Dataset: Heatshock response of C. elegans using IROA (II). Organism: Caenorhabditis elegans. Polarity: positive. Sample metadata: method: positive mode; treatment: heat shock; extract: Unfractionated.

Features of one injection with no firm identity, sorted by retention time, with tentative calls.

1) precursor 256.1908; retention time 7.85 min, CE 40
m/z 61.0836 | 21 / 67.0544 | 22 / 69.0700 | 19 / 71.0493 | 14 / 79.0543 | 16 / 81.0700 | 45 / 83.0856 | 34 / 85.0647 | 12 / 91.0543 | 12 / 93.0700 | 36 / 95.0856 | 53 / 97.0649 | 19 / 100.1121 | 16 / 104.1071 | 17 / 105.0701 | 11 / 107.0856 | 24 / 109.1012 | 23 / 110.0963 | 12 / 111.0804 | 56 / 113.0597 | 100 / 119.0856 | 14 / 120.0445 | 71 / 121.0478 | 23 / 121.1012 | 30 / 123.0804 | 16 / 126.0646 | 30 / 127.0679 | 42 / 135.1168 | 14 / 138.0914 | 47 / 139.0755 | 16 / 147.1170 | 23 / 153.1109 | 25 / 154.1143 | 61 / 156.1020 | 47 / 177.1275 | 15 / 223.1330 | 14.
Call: Main product ions: 156.1020 C8H14NO2+, 113.0597 C6H9O2+, 111.0804 C7H11O+, 95.0856 C7H11+, 93.0700 C7H9+, 81.0700 C6H9+. Best ion formula, uncertain: C14H26NO3+.

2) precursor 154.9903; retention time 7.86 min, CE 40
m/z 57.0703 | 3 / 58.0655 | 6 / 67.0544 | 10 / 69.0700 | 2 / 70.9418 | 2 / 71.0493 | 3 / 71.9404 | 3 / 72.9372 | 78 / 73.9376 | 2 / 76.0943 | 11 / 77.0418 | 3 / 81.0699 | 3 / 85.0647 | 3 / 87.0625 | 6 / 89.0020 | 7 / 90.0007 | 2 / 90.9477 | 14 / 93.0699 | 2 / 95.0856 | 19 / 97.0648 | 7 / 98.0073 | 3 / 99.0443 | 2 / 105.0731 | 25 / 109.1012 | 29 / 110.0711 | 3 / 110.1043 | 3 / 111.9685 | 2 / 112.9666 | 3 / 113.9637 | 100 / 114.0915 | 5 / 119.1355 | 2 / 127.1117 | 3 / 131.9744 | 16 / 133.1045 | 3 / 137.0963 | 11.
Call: Probably not a sample metabolite as such: iron adduct ion, FeC4H7N2O+.

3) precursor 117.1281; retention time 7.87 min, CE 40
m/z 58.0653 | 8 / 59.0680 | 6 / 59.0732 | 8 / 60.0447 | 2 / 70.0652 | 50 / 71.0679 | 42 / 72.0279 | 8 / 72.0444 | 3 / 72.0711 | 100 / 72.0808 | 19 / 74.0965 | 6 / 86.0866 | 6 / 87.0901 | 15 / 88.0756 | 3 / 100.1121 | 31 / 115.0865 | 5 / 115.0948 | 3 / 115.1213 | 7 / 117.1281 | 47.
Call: Neutral losses: C2H7N to 72.0711. Low-mass fragments fit 74.0965 C4H12N+, 72.0808 C4H10N+, 58.0653 C3H8N+.

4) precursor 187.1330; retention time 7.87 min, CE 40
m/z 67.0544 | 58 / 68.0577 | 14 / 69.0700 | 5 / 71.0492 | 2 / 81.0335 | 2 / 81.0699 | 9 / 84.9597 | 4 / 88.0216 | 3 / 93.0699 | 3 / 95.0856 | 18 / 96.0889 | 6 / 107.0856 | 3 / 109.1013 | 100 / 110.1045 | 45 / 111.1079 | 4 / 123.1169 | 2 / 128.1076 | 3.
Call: Low-mass fragments fit 109.1013 C8H13+, 95.0856 C7H11+, 67.0544 C5H7+. The spectrum may be mixed.

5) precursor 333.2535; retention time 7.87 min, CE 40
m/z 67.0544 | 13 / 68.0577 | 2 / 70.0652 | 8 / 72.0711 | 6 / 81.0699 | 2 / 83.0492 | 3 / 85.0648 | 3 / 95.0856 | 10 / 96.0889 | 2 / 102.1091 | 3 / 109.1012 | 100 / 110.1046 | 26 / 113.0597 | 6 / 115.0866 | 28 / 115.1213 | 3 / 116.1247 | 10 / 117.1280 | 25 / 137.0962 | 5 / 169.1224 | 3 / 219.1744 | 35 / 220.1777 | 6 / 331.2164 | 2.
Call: Best ion formula, uncertain: C20H33N2O2+.
Candidates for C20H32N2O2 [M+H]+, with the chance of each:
  CC(=CC(=O)NC1CCCN=C1O)CCC1(C)C(C)=CCCC1C: 14%
  other: 86%

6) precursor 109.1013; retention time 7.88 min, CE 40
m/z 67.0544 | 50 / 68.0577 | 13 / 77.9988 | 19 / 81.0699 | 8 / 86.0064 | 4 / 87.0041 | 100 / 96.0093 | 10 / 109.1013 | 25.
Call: Neutral losses: C3H6 to 67.0544. Low-mass fragments fit 81.0699 C6H9+, 67.0544 C5H7+.

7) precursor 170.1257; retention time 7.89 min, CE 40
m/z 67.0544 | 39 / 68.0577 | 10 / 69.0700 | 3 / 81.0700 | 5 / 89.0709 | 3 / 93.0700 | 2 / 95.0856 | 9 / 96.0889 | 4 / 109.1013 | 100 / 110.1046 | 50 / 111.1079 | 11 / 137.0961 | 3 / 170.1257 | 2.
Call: Ion formula C10H17O2+; adduct and structure open. What was isolated is the M+1 isotope of that ion.

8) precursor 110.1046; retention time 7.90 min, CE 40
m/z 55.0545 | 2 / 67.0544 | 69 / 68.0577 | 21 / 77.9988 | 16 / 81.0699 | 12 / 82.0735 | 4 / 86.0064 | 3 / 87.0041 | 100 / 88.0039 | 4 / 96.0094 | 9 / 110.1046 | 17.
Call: Unassigned. The spectrum may be mixed.

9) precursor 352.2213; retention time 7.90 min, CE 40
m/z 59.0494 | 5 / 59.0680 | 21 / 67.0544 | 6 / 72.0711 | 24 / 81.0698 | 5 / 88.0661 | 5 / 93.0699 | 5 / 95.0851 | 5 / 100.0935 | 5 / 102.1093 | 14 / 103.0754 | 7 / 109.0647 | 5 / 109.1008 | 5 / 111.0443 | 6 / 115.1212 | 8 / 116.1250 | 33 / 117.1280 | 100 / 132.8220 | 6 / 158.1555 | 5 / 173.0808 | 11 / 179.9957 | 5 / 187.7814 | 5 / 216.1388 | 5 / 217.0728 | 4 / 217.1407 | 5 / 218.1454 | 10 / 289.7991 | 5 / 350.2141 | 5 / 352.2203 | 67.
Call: Low-mass fragments fit 173.0808 C8H13O4+, 103.0754 C5H11O2+, 67.0544 C5H7+.

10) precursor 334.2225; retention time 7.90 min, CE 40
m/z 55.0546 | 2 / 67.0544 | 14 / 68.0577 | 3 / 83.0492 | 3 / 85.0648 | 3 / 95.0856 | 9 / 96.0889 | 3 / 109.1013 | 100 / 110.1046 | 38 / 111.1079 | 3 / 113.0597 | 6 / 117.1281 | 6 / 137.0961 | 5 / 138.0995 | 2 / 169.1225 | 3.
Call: Low-mass fragments fit 109.1013 C8H13+, 95.0856 C7H11+, 67.0544 C5H7+.

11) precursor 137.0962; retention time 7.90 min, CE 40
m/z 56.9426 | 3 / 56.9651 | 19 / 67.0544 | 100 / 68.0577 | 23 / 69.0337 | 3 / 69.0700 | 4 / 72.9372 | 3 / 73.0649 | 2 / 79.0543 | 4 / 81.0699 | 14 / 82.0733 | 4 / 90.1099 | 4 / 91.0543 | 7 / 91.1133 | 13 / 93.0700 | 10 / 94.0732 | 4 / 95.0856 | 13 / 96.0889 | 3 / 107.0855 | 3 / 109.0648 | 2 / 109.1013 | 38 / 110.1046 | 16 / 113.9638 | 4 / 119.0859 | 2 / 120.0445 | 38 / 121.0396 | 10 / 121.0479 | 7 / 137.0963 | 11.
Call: Neutral losses: CO to 109.1013, C2H2O to 95.0856. Low-mass fragments fit 109.1013 C8H13+, 81.0699 C6H9+, 67.0544 C5H7+.

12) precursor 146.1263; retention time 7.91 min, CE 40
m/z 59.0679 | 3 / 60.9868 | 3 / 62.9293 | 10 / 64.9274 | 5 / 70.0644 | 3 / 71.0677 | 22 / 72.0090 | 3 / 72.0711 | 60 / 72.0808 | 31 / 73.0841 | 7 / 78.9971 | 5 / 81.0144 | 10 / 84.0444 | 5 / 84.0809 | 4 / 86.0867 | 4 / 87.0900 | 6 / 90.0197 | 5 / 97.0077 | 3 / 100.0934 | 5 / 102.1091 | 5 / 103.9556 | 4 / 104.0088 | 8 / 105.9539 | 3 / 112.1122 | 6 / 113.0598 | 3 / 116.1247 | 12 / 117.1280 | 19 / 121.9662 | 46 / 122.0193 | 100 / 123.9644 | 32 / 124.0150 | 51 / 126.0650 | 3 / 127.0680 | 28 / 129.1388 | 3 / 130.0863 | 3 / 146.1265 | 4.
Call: No annotation.

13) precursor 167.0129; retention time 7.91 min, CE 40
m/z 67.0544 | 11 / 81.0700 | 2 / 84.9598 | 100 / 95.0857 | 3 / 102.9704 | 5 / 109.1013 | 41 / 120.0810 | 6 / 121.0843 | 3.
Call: Probably not a sample metabolite as such: calcium adduct ion, CaC5H7N2O2+. A better scan would help confirm this.

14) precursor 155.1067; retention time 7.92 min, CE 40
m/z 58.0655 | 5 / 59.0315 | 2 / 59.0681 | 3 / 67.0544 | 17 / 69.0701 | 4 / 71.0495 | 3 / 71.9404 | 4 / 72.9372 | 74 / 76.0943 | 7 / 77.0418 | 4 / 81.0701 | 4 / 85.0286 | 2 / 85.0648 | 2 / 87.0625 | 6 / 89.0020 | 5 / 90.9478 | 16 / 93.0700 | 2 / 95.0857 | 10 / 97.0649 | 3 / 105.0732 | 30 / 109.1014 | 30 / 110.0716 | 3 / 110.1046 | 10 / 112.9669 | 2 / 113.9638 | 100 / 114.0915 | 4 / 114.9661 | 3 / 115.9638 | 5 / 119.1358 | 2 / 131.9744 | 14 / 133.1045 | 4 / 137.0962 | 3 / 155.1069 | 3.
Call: Low-mass fragments fit 109.1014 C8H13+, 95.0857 C7H11+, 67.0544 C5H7+. The spectrum may be mixed.

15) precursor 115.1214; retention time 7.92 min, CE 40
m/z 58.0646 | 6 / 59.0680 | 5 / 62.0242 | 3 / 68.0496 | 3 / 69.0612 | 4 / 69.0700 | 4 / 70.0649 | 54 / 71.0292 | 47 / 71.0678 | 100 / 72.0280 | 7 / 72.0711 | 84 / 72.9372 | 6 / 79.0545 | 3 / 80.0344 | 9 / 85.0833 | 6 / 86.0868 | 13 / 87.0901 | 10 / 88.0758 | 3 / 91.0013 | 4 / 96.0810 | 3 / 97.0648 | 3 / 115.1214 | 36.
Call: Neutral losses: C2H4 to 87.0901. Low-mass fragments fit 70.0649 C4H8N+.

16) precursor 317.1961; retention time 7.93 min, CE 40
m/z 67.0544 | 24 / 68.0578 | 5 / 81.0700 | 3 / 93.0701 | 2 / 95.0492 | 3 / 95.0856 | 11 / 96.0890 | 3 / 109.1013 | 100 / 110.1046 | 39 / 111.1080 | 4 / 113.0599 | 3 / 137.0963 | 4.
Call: Low-mass fragments fit 109.1013 C8H13+, 95.0856 C7H11+, 67.0544 C5H7+.
